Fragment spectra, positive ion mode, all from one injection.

add_spectrum(spectrum="F1", precursor=714.5522, productMz=[233.2270, 245.2260, 250.2527, 262.2527, 263.2557, 264.2605, 272.2584, 280.2631, 281.2656, 504.4771, 505.4822, 516.4778, 517.4811, 518.4905, 534.4880, 535.4915, 696.5412, 697.5441], intensity=[4, 4, 11, 100, 20, 2, 6, 13, 3, 6, 2, 24, 9, 6, 18, 8, 7, 4], assignment=["C17H29+", "C18H29+", "C17H32N+", "C18H32N+", "", "", "C16H34NO2+", "C18H34NO+", "", "C33H62NO2+", "", "C34H62NO2+", "", "", "C34H64NO3+", "", "C40H74NO8+ (loss of H2O)", ""])
A weak lead: HexCer 34:2;O3, C40H75NO9, [M+H]+. tR 597 s.

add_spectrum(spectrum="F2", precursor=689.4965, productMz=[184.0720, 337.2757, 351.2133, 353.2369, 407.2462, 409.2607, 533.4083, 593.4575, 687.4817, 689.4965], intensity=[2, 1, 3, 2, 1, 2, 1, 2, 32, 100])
Best ion formula, uncertain: C39H70NaO8+. tR 552 s.

add_spectrum(spectrum="F3", precursor=732.5177, productMz=[239.2337, 261.2216, 279.2286, 282.2783, 304.2634, 305.2652, 313.2747, 317.2479, 320.2586, 335.2570, 491.4073, 492.4141, 507.4015, 573.4892, 574.4894, 591.4984, 592.5018, 593.5030], intensity=[9, 12, 12, 18, 54, 7, 21, 6, 7, 18, 18, 6, 7, 60, 27, 100, 40, 11], assignment=["", "C18H29O+", "", "C18H36NO+", "C20H34NO+", "", "C19H37O3+", "C21H33O2+", "C20H34NO2+", "C21H35O3+", "", "", "", "C37H65O4+", "", "C37H67O5+", "", ""])
C39H75NO9P+; most likely C39H74NO9P as [M+H]+. No structure assigned. Likely class: Glycerophospholipids. tR 600 s.

add_spectrum(spectrum="F4", precursor=415.3573, productMz=[123.0806, 135.0814, 149.0955, 151.0754, 152.0795, 153.0548, 159.0815, 163.0764, 165.0888, 177.0905, 178.0943, 191.1058, 192.1121, 205.1212], intensity=[5, 4, 4, 100, 12, 4, 2, 4, 3, 25, 5, 21, 3, 15], assignment=["C8H11O+", "C9H11O+", "", "C9H11O2+", "", "", "", "", "", "C11H13O2+", "", "C12H15O2+", "", ""])
Best ion formula, uncertain: C28H47O2+. Likely class: Prenol lipids. tR 613 s.
Ranked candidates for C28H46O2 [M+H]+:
  CC(C)=CCCC(C)CCCC(C)CCCC1(C)CCc2cc(O)c(C)c(C)c2O1, p=0.28
  CC(C)=CCCC(C)CCCC(C)CCCC1(C)CCc2c(C)c(O)cc(C)c2O1, p=0.13
  other, p=0.59

add_spectrum(spectrum="F5", precursor=429.3729, productMz=[136.0874, 137.0955, 149.0961, 151.0738, 163.1115, 164.0830, 165.0909, 166.0943, 167.0697, 175.1097, 177.0902, 187.1109, 191.1057, 201.1267, 205.1224, 219.1389, 233.1541, 429.3715], intensity=[4, 4, 7, 3, 8, 24, 100, 9, 9, 3, 9, 3, 9, 2, 15, 3, 3, 9], assignment=["", "", "C10H13O+", "", "C11H15O+", "C10H12O2+•", "C10H13O2+", "", "", "", "C11H13O2+", "", "", "", "C13H17O2+", "", "", "C29H49O2+ precursor"])
C29H49O2+; most likely C29H48O2 as [M+H]+. No structure assigned. Likely class: Prenol lipids. tR 604 s.
Ranked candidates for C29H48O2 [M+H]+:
  C=C(C)CCCC(C)CCCC(C)CCCC1(C)CCc2c(C)c(O)c(C)c(C)c2O1, p=0.30
  C=C(C)C(CCC(C)CCCC(C)C)CCC1(C)CCc2c(C)c(O)c(C)c(C)c2O1, p=0.03
  other, p=0.67

add_spectrum(spectrum="F6", precursor=756.5198, productMz=[120.9658, 164.0074, 184.0722, 306.2812, 337.2715, 437.2056, 491.3728, 595.4717, 596.4772, 597.4879, 598.4926, 599.5004, 615.4999, 616.5001, 617.4516, 618.4534, 715.4306, 716.4300], intensity=[22, 61, 55, 19, 16, 12, 14, 31, 11, 42, 19, 13, 100, 58, 60, 29, 32, 13], assignment=["", "", "C9H12O4+•", "", "", "", "C30H51O5+", "", "", "", "", "", "C39H67O5+", "C39H69O3P+•", "", "", "", ""])
Best ion formula, uncertain: C41H75NO9P+. tR 583 s.

add_spectrum(spectrum="F7", precursor=429.3725, productMz=[109.1021, 135.0813, 136.0867, 137.0945, 149.0956, 163.1126, 164.0819, 165.0906, 166.0938, 167.0702, 173.1331, 175.1141, 177.0908, 189.0928, 191.1089, 205.1219, 219.1378, 429.3728], intensity=[2, 3, 4, 3, 7, 8, 15, 100, 8, 5, 3, 3, 12, 3, 8, 14, 5, 7], assignment=["", "", "", "", "C10H13O+", "C11H15O+", "", "C10H13O2+", "", "", "", "", "C11H13O2+", "", "", "C13H17O2+", "C14H19O2+", "C29H49O2+ precursor"])
C29H49O2+; most likely C29H48O2 as [M+H]+. No structure assigned. Likely class: Prenol lipids. tR 572 s.
Ranked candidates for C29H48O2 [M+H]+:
  C=C(C)CCCC(C)CCCC(C)CCCC1(C)CCc2c(C)c(O)c(C)c(C)c2O1, p=0.30
  C=C(C)C(CCC(C)CCCC(C)C)CCC1(C)CCc2c(C)c(O)c(C)c(C)c2O1, p=0.03
  other, p=0.67

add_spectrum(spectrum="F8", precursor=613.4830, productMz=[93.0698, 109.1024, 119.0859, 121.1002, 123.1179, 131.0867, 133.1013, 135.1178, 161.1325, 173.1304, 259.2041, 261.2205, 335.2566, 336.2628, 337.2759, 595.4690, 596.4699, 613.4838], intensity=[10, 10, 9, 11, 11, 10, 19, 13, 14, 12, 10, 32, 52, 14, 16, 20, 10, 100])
Ion formula C39H65O5+; adduct and structure open. This scan alone may not settle the call. tR 550 s.

add_spectrum(spectrum="F9", precursor=368.3889, productMz=[88.0751, 144.1389, 172.1734, 256.2192, 256.2646, 257.2608, 284.2955, 366.3742, 368.3881], intensity=[2, 19, 1, 1, 6, 2, 1, 2, 100], assignment=["C4H10NO+", "C8H18NO+", "", "", "C16H34NO+", "", "C18H38NO+ (loss of C6H12)", "", "C24H50NO+ precursor"])
[M+H]+ of C24H49NO; a weak lead is N-octylhexadecanamide, CCCCCCCCCCCCCCCC(=O)NCCCCCCCC or something close to it. Likely class: Fatty Acyls. tR 618 s.
Ranked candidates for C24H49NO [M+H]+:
  N-octylhexadecanamide, CCCCCCCCCCCCCCCC(=O)NCCCCCCCC, p=0.39
  N-hexadecyloctanamide, CCCCCCCCCCCCCCCCNC(=O)CCCCCCC, p=0.16
  N,N-dioctyloctanamide, CCCCCCCCN(CCCCCCCC)C(=O)CCCCCCC, p=0.06
  2-ethyl-N,N-bis(2-ethylhexyl)hexanamide, CCCCC(CC)CN(CC(CC)CCCC)C(=O)C(CC)CCCC, p=0.03
  other, p=0.36

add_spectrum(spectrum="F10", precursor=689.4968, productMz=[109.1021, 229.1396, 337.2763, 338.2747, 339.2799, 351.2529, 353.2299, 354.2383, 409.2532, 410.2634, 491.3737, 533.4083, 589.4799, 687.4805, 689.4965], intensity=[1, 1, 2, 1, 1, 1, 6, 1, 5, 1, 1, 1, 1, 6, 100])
Best ion formula, uncertain: C39H70NaO8+. tR 549 s.

add_spectrum(spectrum="F11", precursor=597.4878, productMz=[81.0730, 93.0709, 95.0875, 107.0872, 109.1019, 119.0847, 121.1013, 123.1166, 133.1010, 134.1053, 135.1164, 147.1160, 149.1338, 151.1486, 161.1345, 261.2225, 263.2366, 597.4874], intensity=[7, 13, 13, 14, 12, 8, 18, 11, 11, 6, 16, 8, 7, 6, 5, 12, 12, 100], assignment=["", "C7H9+", "", "", "C8H13+", "C9H11+", "C9H13+", "C9H15+", "C10H13+", "", "C10H15+", "C11H15+", "", "C11H19+", "", "", "C18H31O+", "C39H65O4+ precursor"])
Best ion formula, uncertain: C39H65O4+. tR 602 s.

add_spectrum(spectrum="F12", precursor=748.5115, productMz=[180.1386, 184.0744, 239.2369, 261.2174, 278.1118, 304.2622, 313.2733, 314.2764, 317.2501, 352.1543, 467.3732, 468.3774, 573.4877, 574.4916, 575.4946, 589.4802, 590.3855, 605.4780], intensity=[11, 27, 6, 5, 10, 6, 21, 5, 10, 15, 14, 7, 100, 41, 11, 14, 8, 9], assignment=["C11H18NO+", "", "C16H31O+", "", "", "", "C19H37O3+", "", "", "C21H22NO4+", "C28H51O5+", "", "C37H65O4+", "", "", "", "", "C37H65O6+"])
C39H75NO10P+; most likely C39H74NO10P as [M+H]+. No structure assigned. Likely class: Glycerophospholipids. tR 570 s.

add_spectrum(spectrum="F13", precursor=772.5151, productMz=[184.0736, 261.2217, 263.2371, 306.2780, 317.2491, 335.2578, 337.2749, 392.1855, 531.4037, 532.4111, 597.4887, 598.4916, 599.4966, 611.4694, 613.4830, 614.4889, 631.4961, 654.4149], intensity=[24, 7, 8, 7, 8, 6, 13, 6, 24, 9, 100, 44, 9, 5, 21, 8, 6, 10], assignment=["C5H15NO4P+", "C18H29O+", "C18H31O+", "C20H36NO+", "", "C21H35O3+", "C21H37O3+", "C24H26NO4+", "C33H55O5+", "C29H59NO5P+", "C39H65O4+", "", "", "C39H63O5+", "", "", "C39H67O6+", "C35H61NO8P+"])
Best ion formula, uncertain: C41H75NO10P+. Likely class: Glycerophospholipids. tR 547 s.

add_spectrum(spectrum="F14", precursor=756.5184, productMz=[95.0872, 107.0862, 135.1162, 184.0723, 243.2122, 261.2206, 263.2375, 304.2648, 306.2780, 317.2473, 335.2578, 337.2731, 595.4731, 597.4880, 598.4915, 599.4940, 613.4830, 614.4866], intensity=[3, 4, 3, 5, 3, 6, 4, 5, 3, 8, 4, 7, 3, 100, 52, 10, 11, 5], assignment=["", "", "", "", "", "C18H29O+", "", "C20H34NO+", "", "C21H33O2+", "", "C21H37O3+", "", "", "", "", "", ""])
Best ion formula, uncertain: C41H75NO9P+. tR 551 s.

add_spectrum(spectrum="F15", precursor=415.3573, productMz=[111.0438, 135.0817, 137.0586, 149.0968, 151.0761, 152.0808, 153.0540, 159.0820, 161.0963, 163.0780, 177.0913, 178.0916, 187.1111, 191.1061, 192.1105, 205.1214, 255.0665, 413.3251], intensity=[3, 5, 3, 7, 100, 11, 20, 5, 2, 4, 29, 5, 3, 14, 5, 6, 3, 3], assignment=["", "", "", "C10H13O+", "C9H11O2+", "", "", "", "", "", "C11H13O2+", "", "", "C12H15O2+", "", "C13H17O2+", "", ""])
Best ion formula, uncertain: C28H47O2+. tR 615 s.
Ranked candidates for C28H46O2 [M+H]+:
  CC(C)=CCCC(C)CCCC(C)CCCC1(C)CCc2c(C)c(O)cc(C)c2O1, p=0.19
  CC(C)=CCCC(C)CCCC(C)CCCC1(C)CCc2cc(O)c(C)c(C)c2O1, p=0.18
  other, p=0.63

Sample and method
Source given for the study: food metagenome
Mass spectrometer: maXis
Study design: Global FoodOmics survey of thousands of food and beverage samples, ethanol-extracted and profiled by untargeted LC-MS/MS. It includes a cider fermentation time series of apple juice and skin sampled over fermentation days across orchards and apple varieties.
Sample metadata: material: beverage; extract: ethanol-water; method: C18 reverse phase, positive ESI, maXis Impact HD
Dataset: GFOP - Food - Plate1-26;28
Accession: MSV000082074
